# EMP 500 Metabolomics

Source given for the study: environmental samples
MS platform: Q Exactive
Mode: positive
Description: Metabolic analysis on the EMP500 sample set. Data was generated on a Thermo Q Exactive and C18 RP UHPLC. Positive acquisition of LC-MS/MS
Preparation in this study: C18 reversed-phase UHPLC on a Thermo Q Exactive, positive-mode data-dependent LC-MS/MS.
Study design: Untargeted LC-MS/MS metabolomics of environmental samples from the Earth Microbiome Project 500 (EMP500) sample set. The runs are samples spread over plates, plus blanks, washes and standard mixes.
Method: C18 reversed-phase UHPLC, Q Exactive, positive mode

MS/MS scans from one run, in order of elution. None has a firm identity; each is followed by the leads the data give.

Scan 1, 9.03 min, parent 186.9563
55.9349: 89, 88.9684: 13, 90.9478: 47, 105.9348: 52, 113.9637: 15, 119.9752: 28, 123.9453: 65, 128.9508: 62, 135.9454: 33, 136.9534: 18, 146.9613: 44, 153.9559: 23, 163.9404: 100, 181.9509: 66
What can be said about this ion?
Likely inorganic or metal-containing ion. Confidence 0.80.

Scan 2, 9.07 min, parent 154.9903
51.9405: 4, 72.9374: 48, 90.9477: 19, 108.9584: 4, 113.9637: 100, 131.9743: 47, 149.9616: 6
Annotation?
Likely inorganic or metal-containing ion. Confidence 0.80.

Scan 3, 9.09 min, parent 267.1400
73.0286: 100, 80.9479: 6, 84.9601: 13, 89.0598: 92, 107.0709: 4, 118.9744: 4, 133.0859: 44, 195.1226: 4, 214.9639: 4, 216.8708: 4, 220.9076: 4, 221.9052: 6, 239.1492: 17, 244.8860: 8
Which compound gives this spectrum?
By mass alone: 89.0598 C4H9O2+, 73.0286 C3H5O2+. Possible markers: 89.0598 (polyethylene glycol unit).

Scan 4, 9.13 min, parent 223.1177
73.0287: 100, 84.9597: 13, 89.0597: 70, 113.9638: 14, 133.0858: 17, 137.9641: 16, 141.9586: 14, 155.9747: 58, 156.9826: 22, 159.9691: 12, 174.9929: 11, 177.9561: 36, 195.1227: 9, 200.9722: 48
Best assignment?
[M+H]+ of C9H18O6; a weak lead is 2-[2-[2-(2-hydroxyethoxy)ethoxy]ethoxy]ethyl formate, O=COCCOCCOCCOCCO or something close to it. Some main peaks are unassigned, so the spectrum may be mixed.

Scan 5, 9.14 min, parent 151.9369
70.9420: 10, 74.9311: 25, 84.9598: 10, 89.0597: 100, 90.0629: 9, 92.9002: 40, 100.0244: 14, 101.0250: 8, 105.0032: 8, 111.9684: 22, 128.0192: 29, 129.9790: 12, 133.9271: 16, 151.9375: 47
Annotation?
Likely inorganic or metal-containing ion. This scan alone may not settle the call. Confidence 0.78.

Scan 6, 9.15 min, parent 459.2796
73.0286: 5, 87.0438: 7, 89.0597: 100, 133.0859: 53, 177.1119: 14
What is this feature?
Likely decaethylene glycol, OCCOCCOCCOCCOCCOCCOCCOCCOCCOCCO or a close isomer (C20H42O11, [M+H]+). Confidence 0.88.
Peak assignments: 73.0286 C3H5O2+; 87.0438 C4H7O2+; 89.0597 C4H9O2+; 177.1119 C8H17O4+
Possible structures for C20H42O11 [M+H]+ (probability): decaethylene glycol, OCCOCCOCCOCCOCCOCCOCCOCCOCCOCCO, p=46%; something else, p=54%

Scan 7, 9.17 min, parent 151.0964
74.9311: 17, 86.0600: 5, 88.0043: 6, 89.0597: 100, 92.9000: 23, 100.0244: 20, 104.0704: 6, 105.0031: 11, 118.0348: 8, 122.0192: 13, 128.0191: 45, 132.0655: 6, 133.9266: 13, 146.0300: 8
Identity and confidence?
[M+H]+ of C6H14O4; a weak lead is Triethylene glycol, OCCOCCOCCO or something close to it. Some main peaks are unassigned, so the spectrum may be mixed.

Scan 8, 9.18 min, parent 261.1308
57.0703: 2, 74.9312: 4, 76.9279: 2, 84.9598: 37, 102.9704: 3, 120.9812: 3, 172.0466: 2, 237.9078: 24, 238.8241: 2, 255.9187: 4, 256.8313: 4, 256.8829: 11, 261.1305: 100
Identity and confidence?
Likely inorganic or metal-containing ion. Confidence 0.80.
